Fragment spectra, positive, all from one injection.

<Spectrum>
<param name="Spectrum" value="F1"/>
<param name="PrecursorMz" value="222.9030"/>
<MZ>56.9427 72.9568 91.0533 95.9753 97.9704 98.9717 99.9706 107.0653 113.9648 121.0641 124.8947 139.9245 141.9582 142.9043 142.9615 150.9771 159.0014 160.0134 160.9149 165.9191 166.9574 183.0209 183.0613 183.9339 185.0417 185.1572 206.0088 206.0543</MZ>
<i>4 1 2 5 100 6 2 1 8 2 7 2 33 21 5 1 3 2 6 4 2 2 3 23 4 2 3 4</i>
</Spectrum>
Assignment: Likely inorganic or metal-containing ion. Elutes at 3.7 min.

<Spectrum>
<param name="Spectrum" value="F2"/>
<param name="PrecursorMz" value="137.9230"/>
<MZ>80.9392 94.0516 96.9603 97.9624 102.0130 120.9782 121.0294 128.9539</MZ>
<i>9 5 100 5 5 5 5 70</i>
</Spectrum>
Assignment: Likely inorganic or metal-containing ion. Elutes at 3.8 min.

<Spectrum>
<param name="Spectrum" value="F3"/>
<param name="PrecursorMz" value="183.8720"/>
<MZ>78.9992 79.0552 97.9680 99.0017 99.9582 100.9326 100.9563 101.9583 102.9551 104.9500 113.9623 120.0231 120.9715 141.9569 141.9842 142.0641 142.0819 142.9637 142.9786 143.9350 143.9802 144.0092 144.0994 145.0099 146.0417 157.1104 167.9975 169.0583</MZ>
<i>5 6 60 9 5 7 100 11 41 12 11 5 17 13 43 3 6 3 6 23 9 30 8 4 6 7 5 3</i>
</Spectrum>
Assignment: Likely inorganic or metal-containing ion. Elutes at 4.0 min.

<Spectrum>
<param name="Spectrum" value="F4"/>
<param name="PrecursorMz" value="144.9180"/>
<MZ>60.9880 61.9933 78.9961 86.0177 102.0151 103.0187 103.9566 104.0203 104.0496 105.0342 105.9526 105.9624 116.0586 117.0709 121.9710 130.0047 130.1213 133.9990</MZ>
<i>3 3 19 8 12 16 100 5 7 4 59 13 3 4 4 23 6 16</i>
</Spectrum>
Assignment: Likely inorganic or metal-containing ion. Elutes at 4.0 min.

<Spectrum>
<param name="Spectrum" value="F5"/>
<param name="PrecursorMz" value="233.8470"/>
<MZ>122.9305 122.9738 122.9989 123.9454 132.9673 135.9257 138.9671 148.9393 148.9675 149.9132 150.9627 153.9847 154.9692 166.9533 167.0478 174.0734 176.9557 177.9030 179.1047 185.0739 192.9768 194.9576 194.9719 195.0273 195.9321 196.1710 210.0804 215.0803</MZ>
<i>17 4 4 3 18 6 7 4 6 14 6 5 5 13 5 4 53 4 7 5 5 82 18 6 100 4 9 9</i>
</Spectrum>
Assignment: Likely inorganic or metal-containing ion. Elutes at 3.7 min.

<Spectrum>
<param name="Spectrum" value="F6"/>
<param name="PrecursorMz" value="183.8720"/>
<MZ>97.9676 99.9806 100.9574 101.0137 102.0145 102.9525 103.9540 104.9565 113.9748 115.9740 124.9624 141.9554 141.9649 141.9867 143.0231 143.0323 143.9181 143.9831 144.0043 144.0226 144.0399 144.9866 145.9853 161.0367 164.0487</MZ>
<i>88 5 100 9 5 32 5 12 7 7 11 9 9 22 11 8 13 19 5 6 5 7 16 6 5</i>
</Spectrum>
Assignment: Likely inorganic or metal-containing ion. Elutes at 4.0 min.

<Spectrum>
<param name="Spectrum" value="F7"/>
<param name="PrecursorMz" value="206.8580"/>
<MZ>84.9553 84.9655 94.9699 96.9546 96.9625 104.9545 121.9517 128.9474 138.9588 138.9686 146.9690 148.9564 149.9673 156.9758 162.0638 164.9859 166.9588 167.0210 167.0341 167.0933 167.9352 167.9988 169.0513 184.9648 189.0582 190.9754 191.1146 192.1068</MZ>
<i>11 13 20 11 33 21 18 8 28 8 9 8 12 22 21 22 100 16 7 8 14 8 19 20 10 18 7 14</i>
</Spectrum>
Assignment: Likely inorganic or metal-containing ion. Elutes at 3.9 min.

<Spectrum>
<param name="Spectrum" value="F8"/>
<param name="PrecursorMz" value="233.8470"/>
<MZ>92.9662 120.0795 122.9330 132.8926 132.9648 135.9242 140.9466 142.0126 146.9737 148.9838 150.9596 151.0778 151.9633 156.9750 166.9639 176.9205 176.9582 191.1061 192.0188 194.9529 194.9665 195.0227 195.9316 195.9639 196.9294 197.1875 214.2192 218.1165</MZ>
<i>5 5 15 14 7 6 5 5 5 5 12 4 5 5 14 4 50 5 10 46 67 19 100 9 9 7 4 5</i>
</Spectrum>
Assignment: Likely inorganic or metal-containing ion. Elutes at 3.7 min.

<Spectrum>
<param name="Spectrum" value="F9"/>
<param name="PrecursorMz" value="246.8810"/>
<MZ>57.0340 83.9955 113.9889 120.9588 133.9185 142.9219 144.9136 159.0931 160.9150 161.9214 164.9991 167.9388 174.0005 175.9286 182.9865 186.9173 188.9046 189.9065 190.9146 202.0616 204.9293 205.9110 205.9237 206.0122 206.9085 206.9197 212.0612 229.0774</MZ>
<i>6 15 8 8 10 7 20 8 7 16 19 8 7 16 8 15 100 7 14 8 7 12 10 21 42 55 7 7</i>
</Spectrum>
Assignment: Likely inorganic or metal-containing ion. Elutes at 3.9 min.

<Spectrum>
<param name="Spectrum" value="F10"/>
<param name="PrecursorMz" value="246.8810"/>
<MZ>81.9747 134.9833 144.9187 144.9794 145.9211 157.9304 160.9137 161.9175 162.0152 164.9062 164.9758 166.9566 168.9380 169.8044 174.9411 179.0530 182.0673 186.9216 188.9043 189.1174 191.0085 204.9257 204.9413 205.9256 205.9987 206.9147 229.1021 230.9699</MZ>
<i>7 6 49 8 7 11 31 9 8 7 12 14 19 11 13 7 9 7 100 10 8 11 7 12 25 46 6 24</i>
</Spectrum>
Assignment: Likely inorganic or metal-containing ion. Elutes at 3.9 min.

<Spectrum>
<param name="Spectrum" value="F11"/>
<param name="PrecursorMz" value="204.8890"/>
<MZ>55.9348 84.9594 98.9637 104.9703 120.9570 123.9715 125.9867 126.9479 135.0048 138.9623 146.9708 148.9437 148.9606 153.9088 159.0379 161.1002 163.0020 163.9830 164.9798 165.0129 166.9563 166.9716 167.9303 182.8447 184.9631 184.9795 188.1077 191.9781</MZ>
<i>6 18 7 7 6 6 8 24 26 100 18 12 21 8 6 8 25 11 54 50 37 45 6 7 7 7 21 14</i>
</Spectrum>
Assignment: Likely inorganic or metal-containing ion. Elutes at 3.8 min.

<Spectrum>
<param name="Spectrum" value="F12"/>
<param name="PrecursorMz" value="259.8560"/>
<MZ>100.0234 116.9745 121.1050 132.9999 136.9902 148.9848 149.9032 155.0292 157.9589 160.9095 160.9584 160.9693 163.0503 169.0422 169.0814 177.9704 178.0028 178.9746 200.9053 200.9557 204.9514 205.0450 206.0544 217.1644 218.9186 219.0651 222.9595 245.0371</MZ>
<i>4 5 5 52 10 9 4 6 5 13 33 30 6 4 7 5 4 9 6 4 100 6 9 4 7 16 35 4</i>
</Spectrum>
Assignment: Best ion formula, uncertain: C3BrN3NaOS2+. Some main peaks are unassigned, so the spectrum may be mixed. Elutes at 4.0 min.

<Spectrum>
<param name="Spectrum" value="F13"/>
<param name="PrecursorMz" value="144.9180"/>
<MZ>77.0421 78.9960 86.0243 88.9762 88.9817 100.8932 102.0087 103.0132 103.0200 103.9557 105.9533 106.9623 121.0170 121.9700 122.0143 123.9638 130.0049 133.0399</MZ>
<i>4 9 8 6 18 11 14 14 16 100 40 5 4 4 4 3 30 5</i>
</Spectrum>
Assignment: Likely inorganic or metal-containing ion. Elutes at 4.0 min.

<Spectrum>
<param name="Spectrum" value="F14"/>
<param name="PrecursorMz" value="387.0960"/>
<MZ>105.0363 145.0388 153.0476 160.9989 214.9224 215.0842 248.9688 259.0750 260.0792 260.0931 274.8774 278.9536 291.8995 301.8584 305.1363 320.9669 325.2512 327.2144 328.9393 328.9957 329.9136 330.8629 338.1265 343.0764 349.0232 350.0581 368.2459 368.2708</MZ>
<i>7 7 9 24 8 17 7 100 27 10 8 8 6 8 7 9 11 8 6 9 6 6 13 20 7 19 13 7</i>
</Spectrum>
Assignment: Best ion formula, uncertain: C20H16N2NaO5+. Elutes at 3.8 min.
Annotated peaks: 259.0750 C18H11O2+ | 260.0931 C14H14NO4+

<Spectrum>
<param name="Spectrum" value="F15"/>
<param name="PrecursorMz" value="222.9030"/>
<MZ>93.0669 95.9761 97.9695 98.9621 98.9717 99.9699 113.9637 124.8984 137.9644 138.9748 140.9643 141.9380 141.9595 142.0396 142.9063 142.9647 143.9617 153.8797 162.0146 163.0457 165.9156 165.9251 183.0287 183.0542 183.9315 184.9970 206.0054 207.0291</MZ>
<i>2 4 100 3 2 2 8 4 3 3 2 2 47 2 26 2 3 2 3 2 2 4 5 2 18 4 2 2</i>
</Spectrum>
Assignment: Likely inorganic or metal-containing ion. Elutes at 3.7 min.

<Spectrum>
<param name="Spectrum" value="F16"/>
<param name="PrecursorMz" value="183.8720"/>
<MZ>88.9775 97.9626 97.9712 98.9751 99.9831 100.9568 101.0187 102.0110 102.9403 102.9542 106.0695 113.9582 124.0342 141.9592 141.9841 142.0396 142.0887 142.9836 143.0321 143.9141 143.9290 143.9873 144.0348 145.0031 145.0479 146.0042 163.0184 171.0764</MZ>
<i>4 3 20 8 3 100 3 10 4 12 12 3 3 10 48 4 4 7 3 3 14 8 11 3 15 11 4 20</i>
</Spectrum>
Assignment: Likely inorganic or metal-containing ion. Elutes at 4.0 min.

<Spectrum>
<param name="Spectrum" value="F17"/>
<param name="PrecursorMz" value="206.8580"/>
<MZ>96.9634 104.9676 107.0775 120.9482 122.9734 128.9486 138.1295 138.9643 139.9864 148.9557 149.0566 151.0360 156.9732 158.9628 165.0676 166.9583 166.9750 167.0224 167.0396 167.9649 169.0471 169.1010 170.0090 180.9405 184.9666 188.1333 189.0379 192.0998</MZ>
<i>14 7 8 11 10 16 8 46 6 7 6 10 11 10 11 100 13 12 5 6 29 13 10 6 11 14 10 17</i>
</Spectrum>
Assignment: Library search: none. No formula scored well. Elutes at 3.9 min.

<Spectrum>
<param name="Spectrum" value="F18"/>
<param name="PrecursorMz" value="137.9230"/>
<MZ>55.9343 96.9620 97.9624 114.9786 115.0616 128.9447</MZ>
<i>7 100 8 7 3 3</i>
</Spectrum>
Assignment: Likely inorganic or metal-containing ion. Elutes at 3.8 min.

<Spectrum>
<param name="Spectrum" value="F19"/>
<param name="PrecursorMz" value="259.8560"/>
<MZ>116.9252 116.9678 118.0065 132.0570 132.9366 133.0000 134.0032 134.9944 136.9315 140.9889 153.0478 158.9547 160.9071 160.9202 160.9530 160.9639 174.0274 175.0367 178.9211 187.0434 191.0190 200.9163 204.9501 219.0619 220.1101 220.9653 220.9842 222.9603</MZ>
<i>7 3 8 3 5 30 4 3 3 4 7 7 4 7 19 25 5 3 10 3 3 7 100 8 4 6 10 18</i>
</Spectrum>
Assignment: Best ion formula, uncertain: C3BrN3NaOS2+. Some main peaks are unassigned, so the spectrum may be mixed. Elutes at 4.0 min.

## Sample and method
MS platform: Xevo TQ MS
Sample metadata: run type: blank
Study: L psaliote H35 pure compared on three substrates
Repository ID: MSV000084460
